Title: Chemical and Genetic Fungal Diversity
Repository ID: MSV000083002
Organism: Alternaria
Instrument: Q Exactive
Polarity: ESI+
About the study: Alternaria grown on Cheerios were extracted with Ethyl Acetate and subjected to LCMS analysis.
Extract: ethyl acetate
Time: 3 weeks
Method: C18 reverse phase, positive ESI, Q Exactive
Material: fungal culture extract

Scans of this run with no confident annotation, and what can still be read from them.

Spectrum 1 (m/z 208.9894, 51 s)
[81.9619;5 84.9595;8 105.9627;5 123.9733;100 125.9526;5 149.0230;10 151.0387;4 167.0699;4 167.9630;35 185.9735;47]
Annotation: Probably not a sample metabolite as such: calcium adduct ion, CaC3H9N2O4S+. Estimated probability 0.66.

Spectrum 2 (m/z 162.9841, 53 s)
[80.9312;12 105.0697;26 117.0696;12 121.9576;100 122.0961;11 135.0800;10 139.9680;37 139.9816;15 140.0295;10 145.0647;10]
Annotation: Not annotated.

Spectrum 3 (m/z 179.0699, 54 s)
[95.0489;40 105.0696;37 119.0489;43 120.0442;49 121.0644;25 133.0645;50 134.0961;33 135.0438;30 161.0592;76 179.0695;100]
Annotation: C10H11O3+; most likely C10H10O3 as [M+H]+. No structure assigned. Estimated probability 0.88.
Peak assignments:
- m/z 179.0695 C10H11O3+ precursor
- m/z 161.0592 C10H9O2+ (loss of H2O)
- m/z 135.0438 C8H7O2+ (loss of C2H4O)
- m/z 133.0645 C9H9O+ (loss of CH2O2)
- m/z 121.0644 C8H9O+ (loss of C2H2O2)
- m/z 119.0489 C8H7O+ (loss of C2H4O2)
- m/z 105.0696 C8H9+ (loss of C2H2O3)
- m/z 95.0489 C6H7O+ (loss of C4H4O2)

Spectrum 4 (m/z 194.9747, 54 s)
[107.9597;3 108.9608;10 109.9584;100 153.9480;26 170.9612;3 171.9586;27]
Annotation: Reads as inorganic or metal-containing ion. Estimated probability 0.80.

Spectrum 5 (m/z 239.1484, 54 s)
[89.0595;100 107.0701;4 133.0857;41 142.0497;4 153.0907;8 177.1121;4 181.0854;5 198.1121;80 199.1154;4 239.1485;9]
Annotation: Best ion formula, uncertain: C10H23O6+. May be an in-source fragment. Estimated probability 0.89.
Peak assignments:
- m/z 239.1485 C10H23O6+ precursor
- m/z 177.1121 C8H17O4+ (loss of C2H6O2)
- m/z 153.0907 C9H13O2+ (loss of CH10O4)
- m/z 133.0857 C6H13O3+
- m/z 89.0595 C4H9O2+

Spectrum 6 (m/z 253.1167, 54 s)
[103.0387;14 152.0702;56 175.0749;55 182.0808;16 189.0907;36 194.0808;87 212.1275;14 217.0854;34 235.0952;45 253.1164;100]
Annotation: C12H17N2O4+; most likely C12H16N2O4 as [M+H]+. No structure assigned. Estimated probability 0.82.
Peak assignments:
- m/z 253.1164 C12H17N2O4+ precursor
- m/z 194.0808 C10H12NO3+ (loss of C2H5NO)
- m/z 182.0808 C9H12NO3+ (loss of C3H5NO)
- m/z 175.0749 C11H11O2+ (loss of CH6N2O2)
- m/z 152.0702 C8H10NO2+
- m/z 103.0387 C4H7O3+

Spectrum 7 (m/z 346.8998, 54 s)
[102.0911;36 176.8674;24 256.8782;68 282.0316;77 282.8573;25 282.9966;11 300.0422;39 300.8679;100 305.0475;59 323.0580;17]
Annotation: Fragments with one fitting formula: 102.0911 C5H12NO+.

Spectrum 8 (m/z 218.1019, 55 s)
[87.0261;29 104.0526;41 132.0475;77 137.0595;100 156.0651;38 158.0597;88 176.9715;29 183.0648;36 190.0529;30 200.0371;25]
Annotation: The ion is C9H16NO5+. This scan alone may not settle the call. Some main peaks are unassigned, so the spectrum may be mixed.

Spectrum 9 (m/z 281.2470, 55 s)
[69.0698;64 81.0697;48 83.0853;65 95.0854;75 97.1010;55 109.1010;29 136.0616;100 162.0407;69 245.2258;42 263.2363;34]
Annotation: The ion is C18H33O2+. Estimated probability 1.00.
Peak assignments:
- m/z 263.2363 C18H31O+ (loss of H2O)
- m/z 245.2258 C18H29+ (loss of 2 H2O)
- m/z 109.1010 C8H13+
- m/z 97.1010 C7H13+
- m/z 95.0854 C7H11+
- m/z 83.0853 C6H11+
- m/z 81.0697 C6H9+
- m/z 69.0698 C5H9+

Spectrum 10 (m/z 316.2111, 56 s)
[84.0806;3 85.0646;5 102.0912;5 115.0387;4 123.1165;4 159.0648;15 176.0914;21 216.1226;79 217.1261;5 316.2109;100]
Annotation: Tentatively COC(=O)CCC(=O)OCCN1C(C)(C)CC(O)CC1(C)C (C16H29NO5, [M+H]+). Estimated probability 0.66.
Chance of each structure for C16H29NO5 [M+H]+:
- COC(=O)CCC(=O)OCCN1C(C)(C)CC(O)CC1(C)C (66%)
- C=C(CC(=O)OC)OOCCN1C(C)(C)CC(O)CC1(C)C (6%)
- COC(=O)CCC(=O)OCCN1C(C)(C)CCC(O)C1(C)C (3%)
- none of these (25%)
Peak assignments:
- m/z 316.2109 C16H30NO5+ precursor
- m/z 216.1226 C10H18NO4+
- m/z 176.0914 C7H14NO4+
- m/z 159.0648 C7H11O4+
- m/z 123.1165 C9H15+
- m/z 115.0387 C5H7O3+
- m/z 102.0912 C5H12NO+
- m/z 85.0646 C5H9O+

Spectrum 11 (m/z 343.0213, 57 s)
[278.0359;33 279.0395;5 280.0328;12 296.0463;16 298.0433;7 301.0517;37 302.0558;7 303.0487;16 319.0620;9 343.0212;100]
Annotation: Best ion formula, uncertain: C12H14Cl2N2NaO4+. This ion alone may not settle the call.

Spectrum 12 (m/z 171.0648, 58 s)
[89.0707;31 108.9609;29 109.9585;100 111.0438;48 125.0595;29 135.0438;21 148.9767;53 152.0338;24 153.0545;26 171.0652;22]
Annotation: C8H11O4+; most likely C8H10O4 as [M+H]+. No structure assigned.

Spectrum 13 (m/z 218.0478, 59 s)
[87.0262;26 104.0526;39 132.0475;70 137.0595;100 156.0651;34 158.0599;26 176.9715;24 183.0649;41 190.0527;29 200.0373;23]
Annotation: Best ion formula, uncertain: C8H12NO4S+. Estimated probability 0.78.
Peak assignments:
- m/z 200.0373 C8H10NO3S+ (loss of H2O)
- m/z 190.0527 C7H12NO3S+ (loss of CO)
- m/z 156.0651 C7H10NO3+ (loss of CH2OS)
- m/z 137.0595 C8H9O2+ (loss of H3NO2S)
- m/z 132.0475 C5H10NOS+ (loss of C3H2O3)
- m/z 104.0526 C4H10NS+
- m/z 87.0262 C4H7S+

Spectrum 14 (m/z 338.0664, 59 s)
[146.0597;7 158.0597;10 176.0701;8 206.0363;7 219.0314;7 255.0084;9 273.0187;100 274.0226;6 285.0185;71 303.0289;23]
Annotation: C12H18Cl2N3O4+; most likely C12H14Cl2N2O4 as [M+NH4]+. No structure assigned. Likely class: Benzene and substituted derivatives. Estimated probability 0.86.
Chance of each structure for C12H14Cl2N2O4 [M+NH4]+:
- NC(=O)c1ccc(C(O)C(CO)NC(=O)C(Cl)Cl)cc1 (18%)
- O=CNc1ccc(C(O)C(CO)NC(=O)C(Cl)Cl)cc1 (in silico) (12%)
- none of these (70%)
Peak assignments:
- m/z 303.0289 C12H13Cl2N2O3+ (loss of H2O + NH3)
- m/z 285.0185 C12H11Cl2N2O2+ (loss of 2 H2O + NH3)
- m/z 273.0187 C11H11Cl2N2O2+ (loss of CH7NO2)
- m/z 255.0084 C11H9Cl2N2O+ (loss of CH9NO3)
- m/z 219.0314 C11H8ClN2O+
- m/z 206.0363 C11H9ClNO+
- m/z 176.0701 C10H10NO2+
- m/z 158.0597 C10H8NO+
- m/z 146.0597 C9H8NO+

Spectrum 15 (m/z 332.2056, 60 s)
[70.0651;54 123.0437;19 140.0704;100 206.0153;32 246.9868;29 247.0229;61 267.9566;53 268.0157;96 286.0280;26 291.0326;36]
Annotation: Best ion formula, uncertain: C16H30NO6+. This scan alone may not settle the call. Some main peaks are unassigned, so the spectrum may be mixed.

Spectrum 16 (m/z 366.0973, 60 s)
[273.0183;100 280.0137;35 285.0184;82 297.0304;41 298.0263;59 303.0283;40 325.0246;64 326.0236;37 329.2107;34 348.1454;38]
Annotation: Not annotated.

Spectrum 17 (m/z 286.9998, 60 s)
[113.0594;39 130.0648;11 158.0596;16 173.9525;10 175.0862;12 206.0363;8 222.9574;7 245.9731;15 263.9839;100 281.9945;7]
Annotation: Probably not a sample metabolite as such: calcium adduct ion, CaC8H11N2O5S+. Estimated probability 0.50.

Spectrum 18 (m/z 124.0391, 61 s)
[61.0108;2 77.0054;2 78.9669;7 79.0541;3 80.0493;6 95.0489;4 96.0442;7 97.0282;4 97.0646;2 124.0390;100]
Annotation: Best ion formula, uncertain: C6H6NO2+.

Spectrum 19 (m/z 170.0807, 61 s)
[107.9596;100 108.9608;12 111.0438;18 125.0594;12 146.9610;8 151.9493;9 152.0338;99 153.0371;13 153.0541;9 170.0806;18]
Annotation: Best ion formula, uncertain: C8H12NO3+. Some main peaks are unassigned, so the spectrum may be mixed.

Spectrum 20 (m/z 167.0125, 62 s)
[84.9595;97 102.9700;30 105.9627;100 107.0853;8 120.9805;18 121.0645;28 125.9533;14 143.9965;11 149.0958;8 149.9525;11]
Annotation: Probably not a sample metabolite as such: calcium adduct ion, CaC5H7N2O2+. This scan alone may not settle the call. Estimated probability 0.87.

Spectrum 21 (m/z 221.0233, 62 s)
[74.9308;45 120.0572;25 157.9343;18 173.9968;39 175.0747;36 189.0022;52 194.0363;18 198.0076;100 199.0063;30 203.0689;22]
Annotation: Probably not a sample metabolite as such: calcium adduct ion, CaC5H12N3O2Cl+. Estimated probability 0.56.

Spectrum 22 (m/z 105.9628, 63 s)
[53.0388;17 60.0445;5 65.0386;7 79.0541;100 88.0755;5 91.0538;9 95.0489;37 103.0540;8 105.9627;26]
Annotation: No annotation.

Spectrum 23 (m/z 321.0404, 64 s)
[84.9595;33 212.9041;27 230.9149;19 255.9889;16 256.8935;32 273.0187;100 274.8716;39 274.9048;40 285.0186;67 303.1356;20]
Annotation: Best ion formula, uncertain: C12H15Cl2N2O4+. This scan alone may not settle the call.

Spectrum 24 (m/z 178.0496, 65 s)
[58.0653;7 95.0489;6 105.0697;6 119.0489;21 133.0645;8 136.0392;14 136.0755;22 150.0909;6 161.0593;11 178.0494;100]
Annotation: The ion is C9H8NO3+. This scan alone may not settle the call.

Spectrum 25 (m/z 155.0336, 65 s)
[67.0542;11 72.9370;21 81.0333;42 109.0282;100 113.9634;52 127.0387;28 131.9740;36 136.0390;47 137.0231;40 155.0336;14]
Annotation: C7H7O4+; most likely C7H6O4 as [M+H]+. No structure assigned. Estimated probability 0.86.
Peak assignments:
- m/z 155.0336 C7H7O4+ precursor
- m/z 137.0231 C7H5O3+ (loss of H2O)
- m/z 127.0387 C6H7O3+ (loss of CO)
- m/z 109.0282 C6H5O2+ (loss of CH2O2)
- m/z 81.0333 C5H5O+ (loss of C2H2O3)
- m/z 67.0542 C5H7+ (loss of C2O4)

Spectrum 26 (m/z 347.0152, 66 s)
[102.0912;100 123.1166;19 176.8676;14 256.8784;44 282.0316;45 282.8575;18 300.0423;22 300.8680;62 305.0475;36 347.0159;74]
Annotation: Fragments with one fitting formula: 123.1166 C9H15+, 102.0912 C5H12NO+.

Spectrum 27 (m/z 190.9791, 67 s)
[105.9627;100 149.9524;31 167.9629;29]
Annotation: Reads as inorganic or metal-containing ion. Estimated probability 0.80.

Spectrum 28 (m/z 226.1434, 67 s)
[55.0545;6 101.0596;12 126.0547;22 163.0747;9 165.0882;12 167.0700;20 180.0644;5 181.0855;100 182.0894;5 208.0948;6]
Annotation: Best ion formula, uncertain: C12H20NO3+. Estimated probability 0.81.
Peak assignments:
- m/z 181.0855 C10H13O3+ (loss of C2H7N)
- m/z 167.0700 C9H11O3+ (loss of C3H9N)
- m/z 163.0747 C10H11O2+ (loss of C2H9NO)
- m/z 126.0547 C6H8NO2+
- m/z 101.0596 C5H9O2+
- m/z 55.0545 C4H7+

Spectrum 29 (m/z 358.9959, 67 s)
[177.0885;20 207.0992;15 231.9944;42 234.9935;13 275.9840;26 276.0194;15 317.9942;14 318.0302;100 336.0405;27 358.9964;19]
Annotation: Best ion formula, uncertain: C12H14Cl2KN2O4+. This ion alone may not settle the call.

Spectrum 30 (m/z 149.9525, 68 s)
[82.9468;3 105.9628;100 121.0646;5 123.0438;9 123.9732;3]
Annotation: Reads as inorganic or metal-containing ion. Estimated probability 0.80.

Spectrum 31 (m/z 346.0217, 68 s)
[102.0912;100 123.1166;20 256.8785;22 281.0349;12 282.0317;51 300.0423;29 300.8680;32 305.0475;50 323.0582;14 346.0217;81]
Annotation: Fragments with one fitting formula: 123.1166 C9H15+, 102.0912 C5H12NO+.

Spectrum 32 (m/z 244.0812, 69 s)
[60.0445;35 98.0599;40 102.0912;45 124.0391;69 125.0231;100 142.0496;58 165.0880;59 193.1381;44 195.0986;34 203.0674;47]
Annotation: Best ion formula, uncertain: C10H14NO6+. Estimated probability 0.63.
Peak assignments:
- m/z 142.0496 C6H8NO3+
- m/z 125.0231 C6H5O3+
- m/z 124.0391 C6H6NO2+
- m/z 98.0599 C5H8NO+
- m/z 60.0445 C2H6NO+

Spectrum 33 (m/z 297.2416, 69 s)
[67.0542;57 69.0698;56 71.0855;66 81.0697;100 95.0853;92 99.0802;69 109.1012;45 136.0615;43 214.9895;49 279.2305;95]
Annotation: Precursor loses H2O to 279.2305. Fragments with one fitting formula: 109.1012 C8H13+, 99.0802 C6H11O+, 95.0853 C7H11+, 81.0697 C6H9+, 71.0855 C5H11+, 69.0698 C5H9+, 67.0542 C5H7+.

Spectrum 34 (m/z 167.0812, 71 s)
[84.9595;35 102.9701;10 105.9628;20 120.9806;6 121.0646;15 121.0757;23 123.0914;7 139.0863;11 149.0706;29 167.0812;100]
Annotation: C8H11N2O2+; most likely C8H10N2O2 as [M+H]+. No structure assigned.
